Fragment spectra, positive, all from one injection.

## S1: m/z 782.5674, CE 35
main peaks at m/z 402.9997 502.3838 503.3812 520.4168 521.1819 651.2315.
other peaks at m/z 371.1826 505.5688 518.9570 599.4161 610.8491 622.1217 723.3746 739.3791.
Best ion formula, uncertain: C44H81NO8P+. This scan alone may not settle the call. Eluted at 74.5 min.

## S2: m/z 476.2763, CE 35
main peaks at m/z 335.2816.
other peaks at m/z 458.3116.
Tentatively the lipid LPE 18:3 (C23H42NO7P, [M+H]+). This scan alone may not settle the call. Estimated probability 0.67. Eluted at 73.7 min.
Assigned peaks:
- 335.2816 C21H37NO2+•

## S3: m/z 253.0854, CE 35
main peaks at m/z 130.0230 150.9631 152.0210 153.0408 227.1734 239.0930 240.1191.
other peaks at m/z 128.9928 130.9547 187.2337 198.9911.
Best ion formula, uncertain: C16H13O3+. This scan alone may not settle the call. Much of the strong signal is not assigned to this ion. Eluted at 73.5 min.

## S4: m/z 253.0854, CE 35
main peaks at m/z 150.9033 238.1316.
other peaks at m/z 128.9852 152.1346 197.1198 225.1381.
Best ion formula, uncertain: C16H13O3+. This scan alone may not settle the call. Much of the strong signal is not assigned to this ion. Eluted at 73.6 min.

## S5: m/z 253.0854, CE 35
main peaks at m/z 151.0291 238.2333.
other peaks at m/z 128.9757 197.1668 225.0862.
Best ion formula, uncertain: C16H13O3+. This scan alone may not settle the call. Much of the strong signal is not assigned to this ion. Eluted at 73.6 min.

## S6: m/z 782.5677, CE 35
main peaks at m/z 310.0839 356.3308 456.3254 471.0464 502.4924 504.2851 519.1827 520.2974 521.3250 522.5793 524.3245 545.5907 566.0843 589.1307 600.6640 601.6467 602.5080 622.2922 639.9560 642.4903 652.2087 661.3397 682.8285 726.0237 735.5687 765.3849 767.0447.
Tentatively the lipid PC 36:4 (C44H80NO8P, [M+H]+). Eluted at 75.1 min.

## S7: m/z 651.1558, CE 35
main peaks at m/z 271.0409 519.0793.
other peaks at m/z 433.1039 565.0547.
Ion formula C29H31O17+; adduct and structure open. This scan alone may not settle the call. Eluted at 74.3 min.

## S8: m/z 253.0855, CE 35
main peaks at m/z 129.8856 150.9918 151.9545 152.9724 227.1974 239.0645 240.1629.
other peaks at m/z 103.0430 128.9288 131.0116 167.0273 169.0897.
Best ion formula, uncertain: C16H13O3+. This scan alone may not settle the call. Much of the strong signal is not assigned to this ion. Eluted at 73.5 min.

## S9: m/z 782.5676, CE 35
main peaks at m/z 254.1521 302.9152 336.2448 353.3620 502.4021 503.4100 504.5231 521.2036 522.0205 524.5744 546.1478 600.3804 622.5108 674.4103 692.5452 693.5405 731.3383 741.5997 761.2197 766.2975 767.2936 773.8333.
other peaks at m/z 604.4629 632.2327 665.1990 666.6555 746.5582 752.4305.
Tentatively the lipid PC 36:4 (C44H80NO8P, [M+H]+). Eluted at 74.7 min.

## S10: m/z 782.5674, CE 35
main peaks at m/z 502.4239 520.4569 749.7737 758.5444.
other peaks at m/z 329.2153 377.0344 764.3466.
Best ion formula, uncertain: C44H81NO8P+. This scan alone may not settle the call. Eluted at 74.5 min.

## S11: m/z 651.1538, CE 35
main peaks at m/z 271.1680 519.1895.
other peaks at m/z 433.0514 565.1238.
Ion formula C29H31O17+; adduct and structure open. This scan alone may not settle the call. Eluted at 74.4 min.

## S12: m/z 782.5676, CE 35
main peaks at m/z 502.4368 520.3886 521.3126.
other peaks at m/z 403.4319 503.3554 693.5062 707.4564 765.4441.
Tentatively the lipid PC 36:4 (C44H80NO8P, [M+H]+). Estimated probability 0.59. Eluted at 74.5 min.
Assigned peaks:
- 502.4368 C29H61NO3P+

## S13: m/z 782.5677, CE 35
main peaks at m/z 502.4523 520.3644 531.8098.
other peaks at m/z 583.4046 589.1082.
Tentatively the lipid PC 36:4 (C44H80NO8P, [M+H]+). Estimated probability 0.52. Eluted at 74.9 min.

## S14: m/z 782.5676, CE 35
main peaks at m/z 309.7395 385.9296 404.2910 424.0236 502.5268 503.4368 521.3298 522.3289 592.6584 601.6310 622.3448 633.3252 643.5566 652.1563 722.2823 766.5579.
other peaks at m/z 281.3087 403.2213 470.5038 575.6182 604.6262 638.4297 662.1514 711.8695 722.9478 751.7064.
Best ion formula, uncertain: C44H81NO8P+. This scan alone may not settle the call. Eluted at 74.6 min.

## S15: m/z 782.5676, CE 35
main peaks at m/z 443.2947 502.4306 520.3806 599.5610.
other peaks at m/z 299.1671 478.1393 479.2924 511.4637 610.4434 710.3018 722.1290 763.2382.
Best ion formula, uncertain: C44H81NO8P+. Estimated probability 0.74. Eluted at 74.5 min.
Assigned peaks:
- 610.4434 C31H65NO8P+
- 599.5610 C37H75O5+
- 479.2924 C27H44O5P+

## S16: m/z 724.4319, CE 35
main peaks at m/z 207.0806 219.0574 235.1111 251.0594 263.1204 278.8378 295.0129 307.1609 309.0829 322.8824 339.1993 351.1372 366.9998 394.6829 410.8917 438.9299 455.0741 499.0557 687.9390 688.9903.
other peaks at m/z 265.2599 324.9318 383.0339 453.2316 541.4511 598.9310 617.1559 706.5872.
Ranked ion formulas (unconfirmed): C35H68NO10P2+ 0.40. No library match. Eluted at 74.4 min.

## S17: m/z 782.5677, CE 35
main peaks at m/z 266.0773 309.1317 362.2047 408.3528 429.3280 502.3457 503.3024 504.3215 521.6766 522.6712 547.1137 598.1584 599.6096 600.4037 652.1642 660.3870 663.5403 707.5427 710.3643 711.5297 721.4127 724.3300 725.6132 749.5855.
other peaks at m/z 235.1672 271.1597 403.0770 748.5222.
Best ion formula, uncertain: C44H81NO8P+. This scan alone may not settle the call. Eluted at 74.7 min.

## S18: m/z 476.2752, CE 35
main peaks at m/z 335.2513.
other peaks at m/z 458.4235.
Best ion formula, uncertain: C23H43NO7P+. This scan alone may not settle the call. Estimated probability 0.70. Eluted at 73.7 min.

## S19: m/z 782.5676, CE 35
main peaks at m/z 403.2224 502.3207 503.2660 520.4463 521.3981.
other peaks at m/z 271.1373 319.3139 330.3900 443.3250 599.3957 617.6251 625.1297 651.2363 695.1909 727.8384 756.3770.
Best ion formula, uncertain: C44H81NO8P+. This scan alone may not settle the call. Eluted at 74.6 min.

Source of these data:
Listed for the study as a whole: Petroselinum crispum, blank sample
Instrument: LTQ-FT (Thermo Fisher Scientific)
This injection: treatment: greenhouse grown, 34S labeled; tissue: shoot; cultivar: Paramount
Title: LC-MS analysis of parsley
Accession: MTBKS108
